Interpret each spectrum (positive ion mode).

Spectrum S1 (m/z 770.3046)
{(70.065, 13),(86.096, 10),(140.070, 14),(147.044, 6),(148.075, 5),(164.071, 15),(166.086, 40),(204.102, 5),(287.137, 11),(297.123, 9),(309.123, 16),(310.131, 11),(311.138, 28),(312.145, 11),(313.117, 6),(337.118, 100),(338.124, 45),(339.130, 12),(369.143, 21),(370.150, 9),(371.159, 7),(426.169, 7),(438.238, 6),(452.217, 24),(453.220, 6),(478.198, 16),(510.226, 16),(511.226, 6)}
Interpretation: Fragments with one fitting formula: 86.096 C5H12N+, 70.065 C4H8N+. Retention time: 149 s.

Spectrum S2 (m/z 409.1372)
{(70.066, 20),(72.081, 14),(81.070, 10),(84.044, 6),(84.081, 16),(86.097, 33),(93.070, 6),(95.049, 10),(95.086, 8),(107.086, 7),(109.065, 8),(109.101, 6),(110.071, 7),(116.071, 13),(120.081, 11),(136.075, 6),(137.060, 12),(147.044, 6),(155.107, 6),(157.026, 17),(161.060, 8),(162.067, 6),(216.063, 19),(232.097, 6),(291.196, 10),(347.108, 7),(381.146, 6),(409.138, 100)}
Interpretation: Fragments with one fitting formula: 120.081 C8H10N+, 116.071 C5H10NO2+, 109.101 C8H13+, 107.086 C8H11+, 95.086 C7H11+, 95.049 C6H7O+, 93.070 C7H9+, 86.097 C5H12N+, 84.081 C5H10N+, 84.044 C4H6NO+, 81.070 C6H9+, 72.081 C4H10N+, 70.066 C4H8N+. Formula candidates: C20H20F3N2O4+ 0.40; C15H26N2O9P+ 0.13. Retention time: 155 s.

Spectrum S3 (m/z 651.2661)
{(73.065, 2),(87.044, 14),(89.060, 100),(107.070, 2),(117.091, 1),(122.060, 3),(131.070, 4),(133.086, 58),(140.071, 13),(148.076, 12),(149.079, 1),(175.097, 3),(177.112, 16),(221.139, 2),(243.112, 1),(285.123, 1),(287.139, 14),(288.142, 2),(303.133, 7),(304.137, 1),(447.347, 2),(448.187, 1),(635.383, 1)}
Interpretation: Best ion formula, uncertain: C33H39N4O10+. A better scan would help confirm this. (p = 0.83). Retention time: 156 s.
Fragment ions: 87.044 = C4H7O2+; 89.060 = C4H9O2+; 131.070 = C6H11O3+; 133.086 = C6H13O3+; 140.071 = C7H10NO2+; 148.076 = C9H10NO+; 177.112 = C8H17O4+; 287.139 = C16H19N2O3+; 303.133 = C16H19N2O4+

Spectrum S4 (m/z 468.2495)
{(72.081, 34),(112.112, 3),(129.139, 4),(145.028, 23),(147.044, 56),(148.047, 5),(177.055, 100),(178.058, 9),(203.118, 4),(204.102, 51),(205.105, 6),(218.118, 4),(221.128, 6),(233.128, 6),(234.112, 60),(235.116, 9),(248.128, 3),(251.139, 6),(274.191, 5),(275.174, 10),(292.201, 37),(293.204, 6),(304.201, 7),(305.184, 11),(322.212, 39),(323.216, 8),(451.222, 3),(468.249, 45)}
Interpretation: [M+H]+ of C26H33N3O5; a weak lead is COc1cc(C=CC(=O)NCCCCN(CCCN)C(=O)C=Cc2ccc(O)cc2)ccc1O or something close to it. Class: Cinnamic acids and derivatives. (p = 0.53). Retention time: 152 s.
Fragment ions: 72.081 = C4H10N+; 145.028 = C9H5O2+; 147.044 = C9H7O2+; 177.055 = C10H9O3+; 203.118 = C12H15N2O+; 204.102 = C12H14NO2+; 221.128 = C12H17N2O2+; 233.128 = C13H17N2O2+; 234.112 = C13H16NO3+; 251.139 = C13H19N2O3+; 274.191 = C16H24N3O+ loss of C10H10O4; 275.174 = C16H23N2O2+ loss of C10H11NO3; 292.201 = C16H26N3O2+ loss of C10H8O3; 304.201 = C17H26N3O2+ loss of C9H8O3; 305.184 = C17H25N2O3+ loss of C9H9NO2; 322.212 = C17H28N3O3+ loss of C9H6O2; 468.249 = C26H34N3O5+ (precursor)
Chance of each structure for C26H33N3O5 [M+H]+: COc1cc(C=CC(=O)NCCCCN(CCCN)C(=O)C=Cc2ccc(O)cc2)ccc1O: 12%; COc1cc(C=CC(=O)NCCCCNCCCNC(=O)C=Cc2ccc(O)cc2)ccc1O: 11%; COc1cc(C=CC(=O)N(CCCCN)CCCNC(=O)C=Cc2ccc(O)cc2)ccc1O: 10%; COc1cc(C=CC(=O)NCCCNCCCCNC(=O)C=Cc2ccc(O)cc2)ccc1O: 5%; something else: 62%

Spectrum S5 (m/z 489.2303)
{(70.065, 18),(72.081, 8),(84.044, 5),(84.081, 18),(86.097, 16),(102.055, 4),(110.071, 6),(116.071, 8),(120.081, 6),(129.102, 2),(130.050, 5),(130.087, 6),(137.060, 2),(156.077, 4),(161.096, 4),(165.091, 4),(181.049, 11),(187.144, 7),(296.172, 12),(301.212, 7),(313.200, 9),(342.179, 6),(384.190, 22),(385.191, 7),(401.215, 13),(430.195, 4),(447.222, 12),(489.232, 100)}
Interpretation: Neutral losses: C6H8O6 to 313.200. Fragments with one fitting formula: 130.087 C6H12NO2+, 130.050 C5H8NO3+, 120.081 C8H10N+, 116.071 C5H10NO2+, 110.071 C5H8N3+, 102.055 C4H8NO2+, 86.097 C5H12N+, 84.081 C5H10N+, 84.044 C4H6NO+, 72.081 C4H10N+, 70.065 C4H8N+. Retention time: 152 s.

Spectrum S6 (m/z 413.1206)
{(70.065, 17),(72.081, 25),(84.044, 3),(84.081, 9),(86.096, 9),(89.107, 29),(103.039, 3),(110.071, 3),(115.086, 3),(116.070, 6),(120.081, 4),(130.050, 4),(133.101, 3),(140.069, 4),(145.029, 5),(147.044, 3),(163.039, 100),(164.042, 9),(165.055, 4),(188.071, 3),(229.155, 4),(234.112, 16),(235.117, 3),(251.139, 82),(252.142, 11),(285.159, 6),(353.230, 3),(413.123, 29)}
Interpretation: Fragments with one fitting formula: 116.070 C5H10NO2+, 89.107 C4H13N2+, 86.096 C5H12N+, 84.081 C5H10N+, 72.081 C4H10N+, 70.065 C4H8N+. Retention time: 154 s.

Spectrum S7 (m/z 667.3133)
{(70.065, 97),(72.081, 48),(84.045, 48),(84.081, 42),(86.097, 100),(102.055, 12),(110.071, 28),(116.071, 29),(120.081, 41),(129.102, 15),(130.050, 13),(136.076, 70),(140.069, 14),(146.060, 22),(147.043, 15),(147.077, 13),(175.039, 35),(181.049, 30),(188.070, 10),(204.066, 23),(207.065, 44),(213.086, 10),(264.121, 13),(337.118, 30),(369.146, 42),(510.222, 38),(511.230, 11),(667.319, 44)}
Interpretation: Fragments with one fitting formula: 136.076 C8H10NO+, 130.050 C5H8NO3+, 120.081 C8H10N+, 116.071 C5H10NO2+, 110.071 C5H8N3+, 102.055 C4H8NO2+, 86.097 C5H12N+, 84.081 C5H10N+, 84.045 C4H6NO+, 72.081 C4H10N+, 70.065 C4H8N+. Retention time: 155 s.

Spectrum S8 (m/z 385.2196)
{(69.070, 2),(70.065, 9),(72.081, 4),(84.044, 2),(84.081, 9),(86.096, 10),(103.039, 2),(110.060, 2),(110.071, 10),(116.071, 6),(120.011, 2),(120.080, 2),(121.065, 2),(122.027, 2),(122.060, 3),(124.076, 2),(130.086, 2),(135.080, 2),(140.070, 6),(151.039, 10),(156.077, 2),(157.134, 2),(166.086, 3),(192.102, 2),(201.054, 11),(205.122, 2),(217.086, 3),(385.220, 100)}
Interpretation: Fragments with one fitting formula: 157.134 C8H17N2O+, 120.080 C8H10N+, 116.071 C5H10NO2+, 103.039 C4H7O3+, 86.096 C5H12N+, 84.081 C5H10N+, 84.044 C4H6NO+, 72.081 C4H10N+, 70.065 C4H8N+, 69.070 C5H9+. Retention time: 152 s.

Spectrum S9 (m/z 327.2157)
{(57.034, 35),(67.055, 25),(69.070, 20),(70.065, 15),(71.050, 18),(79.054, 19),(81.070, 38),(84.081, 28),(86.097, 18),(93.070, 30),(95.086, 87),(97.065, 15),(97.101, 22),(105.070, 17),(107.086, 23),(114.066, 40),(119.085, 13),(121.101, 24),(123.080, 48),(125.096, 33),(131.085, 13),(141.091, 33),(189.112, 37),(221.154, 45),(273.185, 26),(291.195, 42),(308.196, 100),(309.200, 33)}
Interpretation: Neutral losses: 2 H2O to 291.195, 3 H2O to 273.185. Fragments with one fitting formula: 131.085 C10H11+, 121.101 C9H13+, 119.085 C9H11+, 107.086 C8H11+, 105.070 C8H9+, 97.101 C7H13+, 97.065 C6H9O+, 95.086 C7H11+, 93.070 C7H9+, 86.097 C5H12N+, 84.081 C5H10N+, 81.070 C6H9+, 79.054 C6H7+, 71.050 C4H7O+, 70.065 C4H8N+, 69.070 C5H9+, 67.055 C5H7+, 57.034 C3H5O+. Retention time: 154 s.

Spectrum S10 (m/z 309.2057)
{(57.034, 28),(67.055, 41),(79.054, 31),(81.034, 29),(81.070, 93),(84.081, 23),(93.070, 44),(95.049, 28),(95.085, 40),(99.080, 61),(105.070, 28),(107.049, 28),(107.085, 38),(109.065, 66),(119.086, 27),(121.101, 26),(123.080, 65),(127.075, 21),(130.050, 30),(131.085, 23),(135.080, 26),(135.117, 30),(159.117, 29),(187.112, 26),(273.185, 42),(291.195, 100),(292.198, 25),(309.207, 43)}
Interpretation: Neutral losses: H2O to 291.195, 2 H2O to 273.185. Fragments with one fitting formula: 159.117 C12H15+, 135.117 C10H15+, 131.085 C10H11+, 121.101 C9H13+, 119.086 C9H11+, 107.085 C8H11+, 105.070 C8H9+, 95.085 C7H11+, 93.070 C7H9+, 84.081 C5H10N+, 81.070 C6H9+, 81.034 C5H5O+, 79.054 C6H7+, 67.055 C5H7+, 57.034 C3H5O+. Retention time: 153 s.

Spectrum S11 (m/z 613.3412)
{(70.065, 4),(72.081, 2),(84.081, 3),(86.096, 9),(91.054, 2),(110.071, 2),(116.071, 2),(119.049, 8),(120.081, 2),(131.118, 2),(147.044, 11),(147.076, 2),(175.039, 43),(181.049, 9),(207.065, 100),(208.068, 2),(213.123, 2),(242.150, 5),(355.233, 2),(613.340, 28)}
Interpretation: Tentatively HO-PEG13-OH, OCCOCCOCCOCCOCCOCCOCCOCCOCCOCCOCCOCCOCCO (C26H54O14, [M+Na]+). Another ion of the same compound would help confirm this. (p = 0.63). Retention time: 153 s.
Fragment ions: 119.049 = C8H7O+; 147.044 = C9H7O2+; 175.039 = C10H7O3+; 181.049 = C9H9O4+; 207.065 = C11H11O4+; 613.340 = C26H54NaO14+ (precursor)

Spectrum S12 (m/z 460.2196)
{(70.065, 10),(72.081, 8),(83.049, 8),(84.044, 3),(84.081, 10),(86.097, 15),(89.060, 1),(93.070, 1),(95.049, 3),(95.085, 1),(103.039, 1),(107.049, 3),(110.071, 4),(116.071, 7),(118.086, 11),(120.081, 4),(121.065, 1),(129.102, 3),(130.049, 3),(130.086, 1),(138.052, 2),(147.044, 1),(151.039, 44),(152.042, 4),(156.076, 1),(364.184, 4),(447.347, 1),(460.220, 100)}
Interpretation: Likely formula C25H31N3O4 ([M+Na]+, ion C25H31N3NaO4+). A better scan would help confirm this. (p = 0.70). Retention time: 150 s.
Fragment ions: 70.065 = C4H8N+; 72.081 = C4H10N+; 83.049 = C5H7O+; 84.044 = C4H6NO+; 84.081 = C5H10N+; 86.097 = C5H12N+; 95.049 = C6H7O+; 107.049 = C7H7O+; 110.071 = C5H8N3+; 116.071 = C5H10NO2+; 118.086 = C5H12NO2+; 120.081 = C8H10N+; 129.102 = C6H13N2O+; 130.049 = C5H8NO3+; 151.039 = C8H7O3+; 460.220 = C25H31N3NaO4+ (precursor)
Chance of each structure for C25H31N3O4 [M+Na]+: Dicoumaroyl Spermidine, O=C(C=Cc1ccc(O)cc1)NCCCCNCCCNC(=O)C=Cc1ccc(O)cc1: 10%; O=C1CC(c2ccc(O)cc2)NCCCN(C(=O)C=Cc2ccc(O)cc2)CCCCN1: 9%; Lunarine, O=C1CCC23C=CC(=O)NCCCCNCCCNC(=O)C=Cc4ccc(c2c4)OC3C1: 6%; something else: 75%

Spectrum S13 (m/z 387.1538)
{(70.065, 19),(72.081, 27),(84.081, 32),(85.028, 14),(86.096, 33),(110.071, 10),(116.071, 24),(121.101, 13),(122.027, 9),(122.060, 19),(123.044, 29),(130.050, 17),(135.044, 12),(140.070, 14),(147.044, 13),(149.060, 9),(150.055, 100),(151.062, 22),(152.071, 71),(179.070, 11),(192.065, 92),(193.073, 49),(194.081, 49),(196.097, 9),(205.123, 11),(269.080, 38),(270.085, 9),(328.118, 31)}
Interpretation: Fragments with one fitting formula: 152.071 C8H10NO2+, 130.050 C5H8NO3+, 122.060 C7H8NO+, 121.101 C9H13+, 116.071 C5H10NO2+, 110.071 C5H8N3+, 86.096 C5H12N+, 85.028 C4H5O2+, 84.081 C5H10N+, 72.081 C4H10N+, 70.065 C4H8N+. Formula candidates: C20H23N2O6+ 0.18. Retention time: 150 s.

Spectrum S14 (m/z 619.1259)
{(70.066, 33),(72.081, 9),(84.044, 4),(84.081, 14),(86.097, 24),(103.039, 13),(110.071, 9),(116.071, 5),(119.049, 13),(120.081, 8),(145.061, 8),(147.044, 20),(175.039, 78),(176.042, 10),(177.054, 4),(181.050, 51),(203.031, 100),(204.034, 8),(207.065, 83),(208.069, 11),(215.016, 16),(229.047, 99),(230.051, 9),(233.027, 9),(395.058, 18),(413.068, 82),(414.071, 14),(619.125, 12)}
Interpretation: Fragments with one fitting formula: 120.081 C8H10N+, 103.039 C4H7O3+, 86.097 C5H12N+, 84.081 C5H10N+, 72.081 C4H10N+, 70.066 C4H8N+. Retention time: 157 s.

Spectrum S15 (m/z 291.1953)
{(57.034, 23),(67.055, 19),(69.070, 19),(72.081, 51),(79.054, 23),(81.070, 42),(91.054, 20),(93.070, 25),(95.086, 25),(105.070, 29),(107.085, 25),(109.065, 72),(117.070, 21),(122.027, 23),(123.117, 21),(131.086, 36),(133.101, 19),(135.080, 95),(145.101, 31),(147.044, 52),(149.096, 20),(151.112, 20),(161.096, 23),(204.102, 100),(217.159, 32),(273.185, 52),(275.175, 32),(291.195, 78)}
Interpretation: Neutral losses: H2O to 273.185. Fragments with one fitting formula: 151.112 C10H15O+, 145.101 C11H13+, 133.101 C10H13+, 131.086 C10H11+, 123.117 C9H15+, 117.070 C9H9+, 109.065 C7H9O+, 107.085 C8H11+, 105.070 C8H9+, 95.086 C7H11+, 93.070 C7H9+, 91.054 C7H7+, 81.070 C6H9+, 79.054 C6H7+, 72.081 C4H10N+, 69.070 C5H9+, 67.055 C5H7+, 57.034 C3H5O+. Retention time: 154 s.

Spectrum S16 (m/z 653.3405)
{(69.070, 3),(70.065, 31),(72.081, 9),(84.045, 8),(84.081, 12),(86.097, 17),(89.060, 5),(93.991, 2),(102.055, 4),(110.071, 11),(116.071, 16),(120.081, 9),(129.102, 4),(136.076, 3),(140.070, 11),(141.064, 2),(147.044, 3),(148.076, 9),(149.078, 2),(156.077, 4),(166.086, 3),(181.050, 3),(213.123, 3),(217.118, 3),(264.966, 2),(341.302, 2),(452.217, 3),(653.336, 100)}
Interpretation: Fragments with one fitting formula: 120.081 C8H10N+, 116.071 C5H10NO2+, 110.071 C5H8N3+, 102.055 C4H8NO2+, 89.060 C4H9O2+, 86.097 C5H12N+, 84.081 C5H10N+, 84.045 C4H6NO+, 72.081 C4H10N+, 70.065 C4H8N+, 69.070 C5H9+. Retention time: 151 s.

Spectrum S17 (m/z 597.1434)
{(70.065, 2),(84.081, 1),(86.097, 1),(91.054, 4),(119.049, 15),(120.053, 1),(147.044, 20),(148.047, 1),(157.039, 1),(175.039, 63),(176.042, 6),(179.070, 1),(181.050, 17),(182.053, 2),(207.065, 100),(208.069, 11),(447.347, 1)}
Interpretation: Best ion formula, uncertain: C26H29O16+. Class: Organooxygen compounds. (p = 0.79). Retention time: 156 s.
Fragment ions: 119.049 = C8H7O+; 147.044 = C9H7O2+; 175.039 = C10H7O3+; 181.050 = C9H9O4+; 207.065 = C11H11O4+

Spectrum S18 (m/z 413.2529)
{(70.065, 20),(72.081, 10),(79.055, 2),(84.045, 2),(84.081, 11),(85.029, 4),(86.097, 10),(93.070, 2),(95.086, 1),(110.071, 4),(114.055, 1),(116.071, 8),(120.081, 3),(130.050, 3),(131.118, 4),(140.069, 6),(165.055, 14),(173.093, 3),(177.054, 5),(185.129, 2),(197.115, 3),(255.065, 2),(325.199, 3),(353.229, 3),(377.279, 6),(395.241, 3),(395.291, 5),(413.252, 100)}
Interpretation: Neutral losses: H2O to 395.241. Fragments with one fitting formula: 130.050 C5H8NO3+, 120.081 C8H10N+, 116.071 C5H10NO2+, 114.055 C5H8NO2+, 95.086 C7H11+, 93.070 C7H9+, 86.097 C5H12N+, 85.029 C4H5O2+, 84.081 C5H10N+, 84.045 C4H6NO+, 79.055 C6H7+, 72.081 C4H10N+, 70.065 C4H8N+. Retention time: 152 s.

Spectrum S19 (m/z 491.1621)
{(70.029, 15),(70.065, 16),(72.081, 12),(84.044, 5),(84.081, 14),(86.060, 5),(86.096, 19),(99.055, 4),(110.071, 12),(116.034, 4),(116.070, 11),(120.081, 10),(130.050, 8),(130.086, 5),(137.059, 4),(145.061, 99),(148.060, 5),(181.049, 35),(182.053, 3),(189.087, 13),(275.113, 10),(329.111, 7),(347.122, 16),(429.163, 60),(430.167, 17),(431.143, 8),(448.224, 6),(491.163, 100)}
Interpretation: Best ion formula, uncertain: C21H28N2NaO10+. Another ion of the same compound would help confirm this. (p = 0.77). Retention time: 150 s.
Fragment ions: 70.029 = C3H4NO+; 70.065 = C4H8N+; 72.081 = C4H10N+; 84.044 = C4H6NO+; 84.081 = C5H10N+; 86.060 = C4H8NO+; 86.096 = C5H12N+; 99.055 = C4H7N2O+; 116.034 = C4H6NO3+; 116.070 = C5H10NO2+; 120.081 = C8H10N+; 130.050 = C5H8NO3+; 130.086 = C6H12NO2+; 137.059 = C8H9O2+; 145.061 = C5H9N2O3+; 148.060 = C5H10NO4+; 181.049 = C9H9O4+; 189.087 = C7H13N2O4+; 275.113 = C12H19O7+; 329.111 = C15H18N2NaO5+ loss of C6H10O5; 429.163 = C20H26N2NaO7+ loss of CH2O3; 431.143 = C19H24N2NaO8+ loss of C2H4O2; 491.163 = C21H28N2NaO10+ (precursor)

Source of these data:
Organism: Mus musculus
Instrument: Q Exactive
Study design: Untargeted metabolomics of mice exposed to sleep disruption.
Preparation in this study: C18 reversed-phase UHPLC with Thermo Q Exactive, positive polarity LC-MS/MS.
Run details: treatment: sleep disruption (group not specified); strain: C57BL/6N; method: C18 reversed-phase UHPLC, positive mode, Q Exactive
Title: ONR MouseStudy
